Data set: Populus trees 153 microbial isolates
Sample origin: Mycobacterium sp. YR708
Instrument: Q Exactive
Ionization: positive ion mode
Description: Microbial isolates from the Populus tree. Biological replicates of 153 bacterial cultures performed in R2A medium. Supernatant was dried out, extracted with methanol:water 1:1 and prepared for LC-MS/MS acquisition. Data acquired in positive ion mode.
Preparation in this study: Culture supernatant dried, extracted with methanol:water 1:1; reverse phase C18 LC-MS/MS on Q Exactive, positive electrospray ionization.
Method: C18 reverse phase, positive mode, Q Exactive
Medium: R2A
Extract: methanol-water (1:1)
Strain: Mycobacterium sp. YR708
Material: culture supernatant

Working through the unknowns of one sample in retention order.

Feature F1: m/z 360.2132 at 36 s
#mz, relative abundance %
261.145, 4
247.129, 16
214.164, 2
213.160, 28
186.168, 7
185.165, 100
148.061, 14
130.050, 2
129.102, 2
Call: Ion C16H30N3O6+, likely [M+H]+ of C16H29N3O6; structure open. Class: Polypeptides. Confidence 1.00.
Annotated peaks: m/z 148.061 C5H10NO4+; m/z 185.165 C10H21N2O+; m/z 213.160 C11H21N2O2+; m/z 247.129 C10H19N2O5+; m/z 261.145 C11H21N2O5+
Structure candidates for C16H29N3O6 [M+H]+, most likely first: 0.07 Leu-Val-Glu, CC(C)CC(N)C(=O)NC(C(=O)NC(CCC(=O)O)C(=O)O)C(C)C; 0.05 Ile-Val-Glu, CCC(C)C(N)C(=O)NC(C(=O)NC(CCC(=O)O)C(=O)O)C(C)C; 0.88 something else

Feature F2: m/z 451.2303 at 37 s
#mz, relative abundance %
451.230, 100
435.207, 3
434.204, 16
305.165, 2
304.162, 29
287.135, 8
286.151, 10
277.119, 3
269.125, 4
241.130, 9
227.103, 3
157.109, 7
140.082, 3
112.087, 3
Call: [M+H]+ of C20H30N6O6; a weak lead is Arg-Glu-Phe, NC(N)=NCCCC(N)C(=O)NC(CCC(=O)O)C(=O)NC(Cc1ccccc1)C(=O)O or something close to it. Confidence 0.52.
Annotated peaks: m/z 112.087 C5H10N3+; m/z 140.082 C6H10N3O+; m/z 157.109 C6H13N4O+; m/z 227.103 C10H15N2O4+; m/z 241.130 C10H17N4O3+; m/z 269.125 C11H17N4O4+; m/z 277.119 C14H17N2O4+; m/z 286.151 C11H20N5O4+; m/z 287.135 C11H19N4O5+; m/z 304.162 C11H22N5O5+; m/z 434.204 C20H28N5O6+; m/z 451.230 precursor
Structure candidates for C20H30N6O6 [M+H]+, most likely first: 0.22 Arg-Glu-Phe, NC(N)=NCCCC(N)C(=O)NC(CCC(=O)O)C(=O)NC(Cc1ccccc1)C(=O)O; 0.78 something else

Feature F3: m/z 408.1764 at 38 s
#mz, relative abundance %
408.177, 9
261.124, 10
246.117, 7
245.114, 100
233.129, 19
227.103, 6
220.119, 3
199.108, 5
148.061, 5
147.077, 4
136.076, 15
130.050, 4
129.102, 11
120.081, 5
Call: [M+H]+ of C19H25N3O7; a weak lead is Tyr-Pro-Glu, NC(Cc1ccc(O)cc1)C(=O)N1CCCC1C(=O)NC(CCC(=O)O)C(=O)O or something close to it. Confidence 0.52.
Annotated peaks: m/z 136.076 C8H10NO+; m/z 148.061 C5H10NO4+; m/z 199.108 C9H15N2O3+; m/z 227.103 C10H15N2O4+; m/z 233.129 C13H17N2O2+; m/z 245.114 C10H17N2O5+; m/z 261.124 C14H17N2O3+; m/z 408.177 precursor
Structure candidates for C19H25N3O7 [M+H]+, most likely first: 0.34 Tyr-Pro-Glu, NC(Cc1ccc(O)cc1)C(=O)N1CCCC1C(=O)NC(CCC(=O)O)C(=O)O; 0.66 something else

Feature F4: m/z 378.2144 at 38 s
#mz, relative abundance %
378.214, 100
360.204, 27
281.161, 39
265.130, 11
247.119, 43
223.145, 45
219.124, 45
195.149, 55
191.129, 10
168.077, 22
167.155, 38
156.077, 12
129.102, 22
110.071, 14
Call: Tentative composition C18H28N5O4+. Confidence 0.89.
Annotated peaks: m/z 110.071 C5H8N3+; m/z 156.077 C6H10N3O2+; m/z 167.155 C10H19N2+; m/z 168.077 C7H10N3O2+; m/z 191.129 C10H15N4+; m/z 195.149 C11H19N2O+; m/z 219.124 C11H15N4O+; m/z 223.145 C12H19N2O2+; m/z 247.119 C12H15N4O2+; m/z 265.130 C12H17N4O3+; m/z 281.161 C13H21N4O3+; m/z 360.204 C18H26N5O3+; m/z 378.214 precursor

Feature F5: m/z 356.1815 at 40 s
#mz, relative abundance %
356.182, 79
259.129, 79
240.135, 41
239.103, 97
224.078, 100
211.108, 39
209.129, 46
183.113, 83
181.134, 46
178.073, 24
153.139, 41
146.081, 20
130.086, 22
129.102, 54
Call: Ion C16H26N3O6+, likely [M+H]+ of C16H25N3O6; structure open. Confidence 0.98.
Annotated peaks: m/z 130.086 C6H12NO2+; m/z 146.081 C6H12NO3+; m/z 153.139 C9H17N2+; m/z 181.134 C10H17N2O+; m/z 183.113 C9H15N2O2+; m/z 209.129 C11H17N2O2+; m/z 211.108 C10H15N2O3+; m/z 239.103 C11H15N2O4+; m/z 240.135 C11H18N3O3+; m/z 259.129 C11H19N2O5+; m/z 356.182 precursor

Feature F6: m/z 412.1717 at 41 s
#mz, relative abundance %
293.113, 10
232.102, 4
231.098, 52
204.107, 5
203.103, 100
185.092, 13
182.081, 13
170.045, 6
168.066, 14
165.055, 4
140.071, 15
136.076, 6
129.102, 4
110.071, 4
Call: [M+H]+ of C18H25N3O8; a weak lead is Thr-Glu-Tyr, CC(O)C(N)C(=O)NC(CCC(=O)O)C(=O)NC(Cc1ccc(O)cc1)C(=O)O or something close to it. Confidence 0.52.
Annotated peaks: m/z 110.071 C5H8N3+; m/z 136.076 C8H10NO+; m/z 140.071 C7H10NO2+; m/z 165.055 C9H9O3+; m/z 168.066 C8H10NO3+; m/z 170.045 C7H8NO4+; m/z 182.081 C9H12NO3+; m/z 185.092 C8H13N2O3+; m/z 203.103 C8H15N2O4+; m/z 231.098 C9H15N2O5+; m/z 293.113 C14H17N2O5+
Structure candidates for C18H25N3O8 [M+H]+, most likely first: 0.25 Thr-Glu-Tyr, CC(O)C(N)C(=O)NC(CCC(=O)O)C(=O)NC(Cc1ccc(O)cc1)C(=O)O; 0.75 something else

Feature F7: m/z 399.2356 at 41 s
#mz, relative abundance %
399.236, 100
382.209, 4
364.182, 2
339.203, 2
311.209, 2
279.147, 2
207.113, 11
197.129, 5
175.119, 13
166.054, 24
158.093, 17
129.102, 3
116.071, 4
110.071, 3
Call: Ion C17H31N6O5+, likely [M+H]+ of C17H30N6O5; structure open. A better scan would help confirm this. Confidence 0.90.
Annotated peaks: m/z 110.071 C5H8N3+; m/z 116.071 C5H10NO2+; m/z 158.093 C6H12N3O2+; m/z 166.054 C11H6N2+•; m/z 175.119 C6H15N4O2+; m/z 197.129 C10H17N2O2+; m/z 207.113 C11H15N2O2+; m/z 311.209 C15H27N4O3+; m/z 339.203 C16H27N4O4+; m/z 382.209 C17H28N5O5+; m/z 399.236 precursor

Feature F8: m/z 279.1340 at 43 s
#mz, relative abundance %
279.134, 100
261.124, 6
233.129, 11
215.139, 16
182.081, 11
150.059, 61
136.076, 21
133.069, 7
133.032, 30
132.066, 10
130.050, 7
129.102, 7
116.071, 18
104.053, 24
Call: Tentative composition C14H19N2O4+.

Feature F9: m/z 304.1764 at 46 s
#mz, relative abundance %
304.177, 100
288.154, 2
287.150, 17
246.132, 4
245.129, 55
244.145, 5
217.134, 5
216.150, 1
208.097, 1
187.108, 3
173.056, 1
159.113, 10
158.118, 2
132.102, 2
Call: [M+H]+ of C15H21N5O2; a weak lead is N=C(N)NCCCC1NC(=O)C(Cc2ccccc2)NC1=O or something close to it. Class: Carboxylic acids and derivatives. Confidence 0.61.
Annotated peaks: m/z 159.113 C7H15N2O2+; m/z 217.134 C13H17N2O+; m/z 244.145 C14H18N3O+; m/z 245.129 C14H17N2O2+; m/z 287.150 C15H19N4O2+; m/z 304.177 precursor
Structure candidates for C15H21N5O2 [M+H]+, most likely first: 0.61 N=C(N)NCCCC1NC(=O)C(Cc2ccccc2)NC1=O; 0.39 something else

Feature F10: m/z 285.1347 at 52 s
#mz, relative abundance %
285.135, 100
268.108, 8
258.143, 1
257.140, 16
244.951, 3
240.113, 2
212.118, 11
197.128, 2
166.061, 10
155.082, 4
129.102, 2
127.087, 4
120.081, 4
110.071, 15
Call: [M+H]+ of C15H16N4O2; a weak lead is CYCLO(-HIS-PHE), O=C1NC(Cc2cnc[nH]2)C(=O)NC1Cc1ccccc1 or something close to it. Class: Carboxylic acids and derivatives. Confidence 0.63.
Annotated peaks: m/z 110.071 C5H8N3+; m/z 127.087 C6H11N2O+; m/z 155.082 C7H11N2O2+; m/z 166.061 C7H8N3O2+; m/z 212.118 C13H14N3+; m/z 240.113 C14H14N3O+; m/z 257.140 C14H17N4O+; m/z 268.108 C15H14N3O2+; m/z 285.135 precursor
Structure candidates, most likely first: 0.63 CYCLO(-HIS-PHE), O=C1NC(Cc2cnc[nH]2)C(=O)NC1Cc1ccccc1 as [M+H]+; 0.07 Phe-his, NC(Cc1ccccc1)C(=O)NC(Cc1cnc[nH]1)C(=O)O as [M+H-H2O]+; 0.30 something else

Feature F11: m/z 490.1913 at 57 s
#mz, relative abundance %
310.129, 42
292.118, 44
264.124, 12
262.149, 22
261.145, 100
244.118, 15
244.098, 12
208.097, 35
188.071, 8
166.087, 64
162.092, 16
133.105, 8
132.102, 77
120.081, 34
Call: Ion C21H32NO12+, likely [M+H]+ of C21H31NO12; structure open. Class: Carboxylic acids and derivatives. Confidence 0.94.
Annotated peaks: m/z 132.102 C6H14NO2+; m/z 162.092 C10H12NO+; m/z 166.087 C9H12NO2+; m/z 188.071 C11H10NO2+; m/z 208.097 C11H14NO3+; m/z 244.098 C14H14NO3+; m/z 244.118 C11H18NO5+; m/z 264.124 C14H18NO4+; m/z 292.118 C15H18NO5+; m/z 310.129 C15H20NO6+
Structure candidates for C21H31NO12 [M+H]+, most likely first: 0.09 O=C(O)C(Cc1ccccc1)NCC1(O)OCC(O)C(OC2OC(CO)C(O)C(O)C2O)C1O; 0.03 O=C(O)C(Cc1ccccc1)NC1OC(CO)C(OC2OC(CO)C(O)C(O)C2O)C(O)C1O; 0.88 something else

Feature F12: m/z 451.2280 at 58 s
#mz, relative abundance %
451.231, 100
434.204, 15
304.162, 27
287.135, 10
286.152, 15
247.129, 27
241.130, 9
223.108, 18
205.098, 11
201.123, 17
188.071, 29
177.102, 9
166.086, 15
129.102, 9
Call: Ion C20H31N6O6+, likely [M+H]+ of C20H30N6O6; structure open. A better scan would help confirm this. Confidence 0.81.
Annotated peaks: m/z 166.086 C9H12NO2+; m/z 177.102 C10H13N2O+; m/z 188.071 C11H10NO2+; m/z 201.123 C9H17N2O3+; m/z 205.098 C11H13N2O2+; m/z 223.108 C11H15N2O3+; m/z 241.130 C10H17N4O3+; m/z 247.129 C10H19N2O5+; m/z 286.152 C11H20N5O4+; m/z 287.135 C11H19N4O5+; m/z 304.162 C11H22N5O5+; m/z 434.204 C20H28N5O6+; m/z 451.231 precursor
Structure candidates for C20H30N6O6 [M+H]+, most likely first: 0.18 Arg-Glu-Phe, NC(N)=NCCCC(N)C(=O)NC(CCC(=O)O)C(=O)NC(Cc1ccccc1)C(=O)O; 0.82 something else

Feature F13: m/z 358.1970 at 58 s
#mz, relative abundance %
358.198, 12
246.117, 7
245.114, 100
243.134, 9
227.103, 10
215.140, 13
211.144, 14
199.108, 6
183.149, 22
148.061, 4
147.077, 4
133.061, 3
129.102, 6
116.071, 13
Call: [M+H]+ of C16H27N3O6; a weak lead is Ile-Pro-Glu, CCC(C)C(N)C(=O)N1CCCC1C(=O)NC(CCC(=O)O)C(=O)O or something close to it. Confidence 0.52.
Annotated peaks: m/z 116.071 C5H10NO2+; m/z 148.061 C5H10NO4+; m/z 183.149 C10H19N2O+; m/z 199.108 C9H15N2O3+; m/z 211.144 C11H19N2O2+; m/z 215.140 C10H19N2O3+; m/z 227.103 C10H15N2O4+; m/z 243.134 C11H19N2O4+; m/z 245.114 C10H17N2O5+; m/z 358.198 precursor
Structure candidates for C16H27N3O6 [M+H]+, most likely first: 0.16 Ile-Pro-Glu, CCC(C)C(N)C(=O)N1CCCC1C(=O)NC(CCC(=O)O)C(=O)O; 0.10 Leu-Pro-Glu, CC(C)CC(N)C(=O)N1CCCC1C(=O)NC(CCC(=O)O)C(=O)O; 0.74 something else

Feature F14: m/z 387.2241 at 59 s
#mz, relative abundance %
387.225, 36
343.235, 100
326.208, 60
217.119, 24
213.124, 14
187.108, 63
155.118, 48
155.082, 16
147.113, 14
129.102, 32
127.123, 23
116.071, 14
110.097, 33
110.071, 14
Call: Ion C17H31N4O6+, likely [M+H]+ of C17H30N4O6; structure open. Confidence 0.89.
Annotated peaks: m/z 110.071 C5H8N3+; m/z 110.097 C7H12N+; m/z 116.071 C5H10NO2+; m/z 127.123 C7H15N2+; m/z 147.113 C6H15N2O2+; m/z 155.082 C7H11N2O2+; m/z 155.118 C8H15N2O+; m/z 187.108 C8H15N2O3+; m/z 213.124 C10H17N2O3+; m/z 217.119 C9H17N2O4+; m/z 326.208 C16H28N3O4+; m/z 343.235 C16H31N4O4+; m/z 387.225 precursor

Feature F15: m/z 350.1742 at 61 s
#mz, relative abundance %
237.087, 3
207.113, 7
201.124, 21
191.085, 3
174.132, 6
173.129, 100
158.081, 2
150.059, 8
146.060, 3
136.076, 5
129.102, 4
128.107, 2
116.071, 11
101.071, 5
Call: Ion C14H28N3O5S+, likely [M+H]+ of C14H27N3O5S; structure open. Class: Carboxylic acids and derivatives. Confidence 0.87.
Annotated peaks: m/z 101.071 C4H9N2O+; m/z 116.071 C5H10NO2+; m/z 136.076 C8H10NO+; m/z 150.059 C5H12NO2S+; m/z 173.129 C8H17N2O2+; m/z 201.124 C9H17N2O3+; m/z 207.113 C11H15N2O2+
Structure candidates for C14H27N3O5S [M+H]+, most likely first: 0.15 Thr-Val-Met, CSCCC(NC(=O)C(NC(=O)C(N)C(C)O)C(C)C)C(=O)O; 0.85 something else

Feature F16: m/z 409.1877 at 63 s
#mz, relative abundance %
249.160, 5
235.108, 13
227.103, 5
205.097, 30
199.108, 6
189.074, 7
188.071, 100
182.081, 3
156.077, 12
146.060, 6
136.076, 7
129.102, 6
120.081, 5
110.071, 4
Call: Ion C22H25N4O4+, likely [M+H]+ of C22H24N4O4; structure open. Class: Carboxylic acids and derivatives. Confidence 0.70.
Annotated peaks: m/z 110.071 C5H8N3+; m/z 136.076 C8H10NO+; m/z 146.060 C9H8NO+; m/z 156.077 C6H10N3O2+; m/z 188.071 C11H10NO2+; m/z 199.108 C9H15N2O3+; m/z 205.097 C11H13N2O2+; m/z 227.103 C10H15N2O4+; m/z 235.108 C12H15N2O3+; m/z 249.160 C14H21N2O2+
Structure candidates for C22H24N4O4 [M+H]+, most likely first: 0.33 NCC(=O)NC(Cc1ccccc1)C(=O)NC(Cc1c[nH]c2ccccc12)C(=O)O; 0.09 NC(Cc1ccccc1)C(=O)NCC(=O)NC(Cc1c[nH]c2ccccc12)C(=O)O; 0.58 something else

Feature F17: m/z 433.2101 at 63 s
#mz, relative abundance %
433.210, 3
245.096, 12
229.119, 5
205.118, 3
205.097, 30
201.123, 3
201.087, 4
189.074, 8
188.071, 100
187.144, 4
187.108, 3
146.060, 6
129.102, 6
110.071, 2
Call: Ion C18H33N4O6S+, likely [M+H]+ of C18H32N4O6S; structure open. Class: Polypeptides. A better scan would help confirm this. Confidence 0.84.
Annotated peaks: m/z 146.060 C9H8NO+; m/z 188.071 C11H10NO2+; m/z 205.097 C11H13N2O2+; m/z 229.119 C10H17N2O4+; m/z 245.096 C10H17N2O3S+; m/z 433.210 precursor

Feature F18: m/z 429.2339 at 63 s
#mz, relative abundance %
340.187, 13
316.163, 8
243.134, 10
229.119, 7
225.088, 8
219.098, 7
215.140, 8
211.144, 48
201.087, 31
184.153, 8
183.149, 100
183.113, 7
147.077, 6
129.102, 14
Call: Ion C19H33N4O7+, likely [M+H]+ of C19H32N4O7; structure open. Confidence 0.73.
Annotated peaks: m/z 147.077 C5H11N2O3+; m/z 183.113 C9H15N2O2+; m/z 183.149 C10H19N2O+; m/z 201.087 C8H13N2O4+; m/z 211.144 C11H19N2O2+; m/z 215.140 C10H19N2O3+; m/z 219.098 C8H15N2O5+; m/z 225.088 C10H13N2O4+; m/z 229.119 C10H17N2O4+; m/z 243.134 C11H19N2O4+; m/z 340.187 C16H26N3O5+

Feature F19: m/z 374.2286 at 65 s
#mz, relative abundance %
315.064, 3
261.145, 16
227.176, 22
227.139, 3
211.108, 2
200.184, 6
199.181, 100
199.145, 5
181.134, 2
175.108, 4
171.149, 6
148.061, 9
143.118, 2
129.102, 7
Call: [M+H]+ of C17H31N3O6; a weak lead is Leu-Ile-Glu, CCC(C)C(NC(=O)C(N)CC(C)C)C(=O)NC(CCC(=O)O)C(=O)O or something close to it. Confidence 0.51.
Annotated peaks: m/z 148.061 C5H10NO4+; m/z 171.149 C9H19N2O+; m/z 175.108 C7H15N2O3+; m/z 199.145 C10H19N2O2+; m/z 199.181 C11H23N2O+; m/z 227.176 C12H23N2O2+; m/z 261.145 C11H21N2O5+
Structure candidates for C17H31N3O6 [M+H]+, most likely first: 0.15 Leu-Leu-Glu, CC(C)CC(N)C(=O)NC(CC(C)C)C(=O)NC(CCC(=O)O)C(=O)O; 0.06 Ile-Ile-Glu, CCC(C)C(N)C(=O)NC(C(=O)NC(CCC(=O)O)C(=O)O)C(C)CC; 0.04 Ile-Leu-Glu, CCC(C)C(N)C(=O)NC(CC(C)C)C(=O)NC(CCC(=O)O)C(=O)O; 0.03 Leu-Ile-Glu, CCC(C)C(NC(=O)C(N)CC(C)C)C(=O)NC(CCC(=O)O)C(=O)O; 0.72 something else

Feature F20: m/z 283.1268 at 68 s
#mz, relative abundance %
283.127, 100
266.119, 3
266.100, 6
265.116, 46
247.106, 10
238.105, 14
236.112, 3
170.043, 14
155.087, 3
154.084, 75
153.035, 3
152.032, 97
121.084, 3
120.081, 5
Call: [M+Na]+ of C11H20N2O5; a weak lead is gamma-Glutamylleucine, CC(C)CC(NC(=O)CCC(N)C(=O)O)C(=O)O or something close to it. Class: Carboxylic acids and derivatives. Confidence 0.54.
Annotated peaks: m/z 152.032 C5H7NNaO3+; m/z 154.084 C6H13NNaO2+; m/z 170.043 C5H9NNaO4+; m/z 238.105 C10H17NNaO4+; m/z 265.116 C11H18N2NaO4+; m/z 266.100 C11H17NNaO5+; m/z 283.127 precursor
Structure candidates for C11H20N2O5 [M+Na]+, most likely first: 0.15 gamma-Glutamylleucine, CC(C)CC(NC(=O)CCC(N)C(=O)O)C(=O)O; 0.05 gamma-Glu-Ile, CCC(C)C(NC(=O)CCC(N)C(=O)O)C(=O)O; 0.80 something else

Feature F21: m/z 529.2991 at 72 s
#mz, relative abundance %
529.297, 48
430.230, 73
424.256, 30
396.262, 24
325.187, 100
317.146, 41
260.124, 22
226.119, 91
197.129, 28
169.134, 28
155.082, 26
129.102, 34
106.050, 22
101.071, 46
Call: Ion C23H41N6O8+, likely [M+H]+ of C23H40N6O8; structure open. Confidence 0.89.
Annotated peaks: m/z 101.071 C4H9N2O+; m/z 106.050 C3H8NO3+; m/z 155.082 C7H11N2O2+; m/z 169.134 C9H17N2O+; m/z 197.129 C10H17N2O2+; m/z 226.119 C10H16N3O3+; m/z 260.124 C10H18N3O5+; m/z 317.146 C12H21N4O6+; m/z 325.187 C15H25N4O4+; m/z 424.256 C20H34N5O5+; m/z 430.230 C18H32N5O7+; m/z 529.297 precursor

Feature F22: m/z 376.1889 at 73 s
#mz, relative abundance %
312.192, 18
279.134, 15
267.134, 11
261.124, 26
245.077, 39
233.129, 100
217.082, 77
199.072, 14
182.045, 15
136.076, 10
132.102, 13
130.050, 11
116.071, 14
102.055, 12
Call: Tentative composition C16H30N3O5S+. A better scan would help confirm this. Confidence 0.56.
Annotated peaks: m/z 102.055 C4H8NO2+; m/z 116.071 C5H10NO2+; m/z 130.050 C5H8NO3+; m/z 132.102 C6H14NO2+; m/z 136.076 C8H10NO+; m/z 182.045 C8H8NO4+; m/z 199.072 C8H11N2O4+; m/z 217.082 C8H13N2O5+; m/z 233.129 C13H17N2O2+; m/z 261.124 C14H17N2O3+; m/z 267.134 C13H19N2O4+; m/z 279.134 C14H19N2O4+; m/z 312.192 C15H26N3O4+

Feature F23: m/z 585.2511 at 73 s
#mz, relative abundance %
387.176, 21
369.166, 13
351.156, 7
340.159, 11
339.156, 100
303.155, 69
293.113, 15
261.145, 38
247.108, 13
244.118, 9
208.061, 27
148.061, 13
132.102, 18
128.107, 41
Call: Tentative composition C23H41N2O15+. A better scan would help confirm this. Confidence 0.76.
Annotated peaks: m/z 128.107 C7H14NO+; m/z 132.102 C6H14NO2+; m/z 148.061 C5H10NO4+; m/z 208.061 C10H10NO4+; m/z 244.118 C11H18NO5+; m/z 247.108 C13H15N2O3+; m/z 261.145 C11H21N2O5+; m/z 293.113 C14H17N2O5+; m/z 303.155 C13H23N2O6+; m/z 387.176 C17H27N2O8+

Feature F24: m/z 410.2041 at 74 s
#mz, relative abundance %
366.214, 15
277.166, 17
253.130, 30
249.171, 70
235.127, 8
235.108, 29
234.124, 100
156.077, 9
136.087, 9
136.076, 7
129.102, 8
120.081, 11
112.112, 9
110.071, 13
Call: Ranked ion formulas (unconfirmed): C18H28N5O6+ 0.18. Losses from the precursor: CO2 to 366.214. Small ions: 156.077 C6H10N3O2+, 136.087 C7H10N3+, 136.076 C8H10NO+, 112.112 C7H14N+, 110.071 C5H8N3+.

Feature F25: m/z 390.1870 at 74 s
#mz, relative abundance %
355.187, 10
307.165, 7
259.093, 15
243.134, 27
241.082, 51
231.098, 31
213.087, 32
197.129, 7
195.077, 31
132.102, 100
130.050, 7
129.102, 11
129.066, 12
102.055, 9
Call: [M+H]+ of C16H27N3O8; a weak lead is Glu-Ile-Glu, CCC(C)C(NC(=O)C(N)CCC(=O)O)C(=O)NC(CCC(=O)O)C(=O)O or something close to it. Confidence 0.51.
Annotated peaks: m/z 102.055 C4H8NO2+; m/z 129.066 C5H9N2O2+; m/z 130.050 C5H8NO3+; m/z 132.102 C6H14NO2+; m/z 195.077 C9H11N2O3+; m/z 197.129 C10H17N2O2+; m/z 213.087 C9H13N2O4+; m/z 231.098 C9H15N2O5+; m/z 241.082 C10H13N2O5+; m/z 243.134 C11H19N2O4+; m/z 259.093 C10H15N2O6+

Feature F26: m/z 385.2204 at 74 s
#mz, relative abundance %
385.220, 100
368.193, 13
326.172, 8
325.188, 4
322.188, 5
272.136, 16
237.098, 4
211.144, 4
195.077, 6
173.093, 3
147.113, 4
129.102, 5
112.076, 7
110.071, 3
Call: Ranked ion formulas (unconfirmed): C16H29N6O5+ 0.81. The first would be C16H28N6O5 as [M+H]+. Under C16H29N6O5+: main product ions: 368.193 C16H26N5O5+, 326.172 C15H24N3O5+, 325.188 C15H25N4O4+, 322.188 C15H24N5O3+, 272.136 C10H18N5O4+, 237.098 C10H13N4O3+, 211.144 C11H19N2O2+, 195.077 C9H11N2O3+, 173.093 C7H13N2O3+, 147.113 C6H15N2O2+, 112.076 C6H10NO+, 110.071 C5H8N3+. Losses from the precursor: NH3 to 368.193.

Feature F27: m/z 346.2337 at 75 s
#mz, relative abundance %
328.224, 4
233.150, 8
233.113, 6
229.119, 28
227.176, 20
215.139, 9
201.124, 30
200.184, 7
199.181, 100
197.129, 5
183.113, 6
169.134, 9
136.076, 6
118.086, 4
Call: [M+H]+ of C16H31N3O5; a weak lead is Leu-Thr-Ile, CCC(C)C(NC(=O)C(NC(=O)C(N)CC(C)C)C(C)O)C(=O)O or something close to it. Class: Polypeptides. Confidence 0.51.
Annotated peaks: m/z 136.076 C8H10NO+; m/z 169.134 C9H17N2O+; m/z 183.113 C9H15N2O2+; m/z 197.129 C10H17N2O2+; m/z 199.181 C11H23N2O+; m/z 201.124 C9H17N2O3+; m/z 215.139 C10H19N2O3+; m/z 227.176 C12H23N2O2+; m/z 229.119 C10H17N2O4+; m/z 233.113 C9H17N2O5+; m/z 233.150 C10H21N2O4+; m/z 328.224 C16H30N3O4+

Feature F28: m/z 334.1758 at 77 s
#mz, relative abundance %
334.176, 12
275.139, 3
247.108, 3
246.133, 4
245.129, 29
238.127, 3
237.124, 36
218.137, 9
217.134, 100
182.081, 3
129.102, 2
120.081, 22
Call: [M+H]+ of C17H23N3O4; a weak lead is Pro-Phe-Ala, CC(NC(=O)C(Cc1ccccc1)NC(=O)C1CCCN1)C(=O)O or something close to it. Class: Polypeptides. Confidence 0.52.
Annotated peaks: m/z 217.134 C13H17N2O+; m/z 237.124 C12H17N2O3+; m/z 245.129 C14H17N2O2+; m/z 334.176 precursor
Structure candidates for C17H23N3O4 [M+H]+, most likely first: 0.35 Pro-Phe-Ala, CC(NC(=O)C(Cc1ccccc1)NC(=O)C1CCCN1)C(=O)O; 0.65 something else

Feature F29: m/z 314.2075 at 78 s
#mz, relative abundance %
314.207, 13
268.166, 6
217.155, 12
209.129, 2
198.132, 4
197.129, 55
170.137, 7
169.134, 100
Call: [M+H]+ of C15H27N3O4; probably Pro-Val-Val, CC(C)C(NC(=O)C(NC(=O)C1CCCN1)C(C)C)C(=O)O or a near isomer. Class: Polypeptides. Confidence 0.79.
Annotated peaks: m/z 169.134 C9H17N2O+; m/z 197.129 C10H17N2O2+; m/z 217.155 C10H21N2O3+; m/z 268.166 C13H22N3O3+; m/z 314.207 precursor
Structure candidates for C15H27N3O4 [M+H]+, most likely first: 0.79 Pro-Val-Val, CC(C)C(NC(=O)C(NC(=O)C1CCCN1)C(C)C)C(=O)O; 0.21 something else
